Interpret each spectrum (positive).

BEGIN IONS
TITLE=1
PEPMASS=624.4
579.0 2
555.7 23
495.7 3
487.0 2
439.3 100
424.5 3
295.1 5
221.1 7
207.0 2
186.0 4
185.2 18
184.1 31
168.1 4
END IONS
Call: Tentative composition C30H59NO10P+. This scan alone may not settle the call. Elutes at 6.9 min.

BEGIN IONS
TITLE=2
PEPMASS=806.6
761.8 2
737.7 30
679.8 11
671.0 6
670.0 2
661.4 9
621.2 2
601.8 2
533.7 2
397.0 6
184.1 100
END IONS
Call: Ion formula C46H81NO8P+; adduct and structure open. This scan alone may not settle the call. Elutes at 11.1 min.

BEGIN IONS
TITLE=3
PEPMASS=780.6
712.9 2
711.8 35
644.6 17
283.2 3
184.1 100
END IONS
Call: Tentative composition C44H79NO8P+. This scan alone may not settle the call. Elutes at 11.1 min.

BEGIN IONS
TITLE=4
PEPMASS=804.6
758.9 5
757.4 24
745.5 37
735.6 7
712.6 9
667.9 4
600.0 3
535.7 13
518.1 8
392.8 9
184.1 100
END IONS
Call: Tentative composition C46H79NO8P+. This scan alone may not settle the call. Elutes at 11.2 min.

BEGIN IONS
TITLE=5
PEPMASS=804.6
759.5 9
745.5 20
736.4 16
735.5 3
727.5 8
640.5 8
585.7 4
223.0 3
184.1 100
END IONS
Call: Tentative composition C46H79NO8P+. Elutes at 11.4 min.

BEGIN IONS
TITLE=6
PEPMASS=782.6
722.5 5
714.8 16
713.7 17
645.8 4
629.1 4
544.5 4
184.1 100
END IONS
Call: Tentative composition C44H81NO8P+. Elutes at 11.6 min.

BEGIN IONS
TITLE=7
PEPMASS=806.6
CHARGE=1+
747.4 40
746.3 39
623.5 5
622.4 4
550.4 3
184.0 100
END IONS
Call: A weak lead: PC O-36:4;O, C44H82NO8P, [M+Na]+. Elutes at 13.3 min.

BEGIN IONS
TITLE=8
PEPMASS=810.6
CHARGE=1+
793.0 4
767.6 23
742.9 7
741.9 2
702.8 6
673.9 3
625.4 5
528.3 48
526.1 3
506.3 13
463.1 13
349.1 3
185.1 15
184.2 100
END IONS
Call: Tentative composition C46H85NO8P+. This scan alone may not settle the call. Elutes at 13.7 min.

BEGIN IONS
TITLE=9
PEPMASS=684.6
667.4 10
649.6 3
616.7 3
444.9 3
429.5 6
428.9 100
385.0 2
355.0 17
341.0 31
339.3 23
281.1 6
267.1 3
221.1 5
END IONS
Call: Tentative composition C43H74NO5+. This scan alone may not settle the call. Elutes at 16.0 min.

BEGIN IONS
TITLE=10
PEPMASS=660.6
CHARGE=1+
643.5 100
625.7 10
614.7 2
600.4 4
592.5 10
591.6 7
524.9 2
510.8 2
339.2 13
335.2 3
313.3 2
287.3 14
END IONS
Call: Tentative composition C41H74NO5+. This scan alone may not settle the call. Elutes at 16.1 min.

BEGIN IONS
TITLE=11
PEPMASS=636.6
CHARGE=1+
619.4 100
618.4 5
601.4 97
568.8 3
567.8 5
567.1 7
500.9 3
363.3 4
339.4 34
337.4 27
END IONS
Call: Tentative composition C39H74NO5+. This scan alone may not settle the call. Elutes at 16.3 min.

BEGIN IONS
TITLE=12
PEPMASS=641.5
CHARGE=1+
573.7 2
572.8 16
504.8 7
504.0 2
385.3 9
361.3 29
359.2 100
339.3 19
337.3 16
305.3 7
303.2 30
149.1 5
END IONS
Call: Tentative composition C39H70NaO5+. This ion alone may not settle the call. Elutes at 16.5 min.

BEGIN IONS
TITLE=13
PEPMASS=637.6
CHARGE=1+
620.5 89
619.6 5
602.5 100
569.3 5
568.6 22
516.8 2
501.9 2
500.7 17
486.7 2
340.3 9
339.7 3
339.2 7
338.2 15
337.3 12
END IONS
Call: Likely inorganic or metal-containing ion. Elutes at 16.5 min.

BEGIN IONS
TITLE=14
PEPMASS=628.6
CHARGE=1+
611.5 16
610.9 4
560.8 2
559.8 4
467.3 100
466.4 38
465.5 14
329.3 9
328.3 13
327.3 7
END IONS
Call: Tentative composition C37H74NO6+. Elutes at 16.9 min.

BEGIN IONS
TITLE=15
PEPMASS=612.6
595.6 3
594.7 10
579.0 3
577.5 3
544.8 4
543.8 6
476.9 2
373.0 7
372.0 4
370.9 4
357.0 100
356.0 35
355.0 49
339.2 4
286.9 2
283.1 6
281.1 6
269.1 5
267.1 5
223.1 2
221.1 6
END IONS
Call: Tentative composition C37H74NO5+. This scan alone may not settle the call. Elutes at 17.4 min.

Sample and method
Organism or sample type: Mus musculus
Mass spectrometer: LTQ-FT Thermo Scientific
Method: TG positive mode LC-MS, LTQ ion trap
Treatment: fed normal chow diet
Material: hepatocyte lipid droplets
Genotype: wild type
Title: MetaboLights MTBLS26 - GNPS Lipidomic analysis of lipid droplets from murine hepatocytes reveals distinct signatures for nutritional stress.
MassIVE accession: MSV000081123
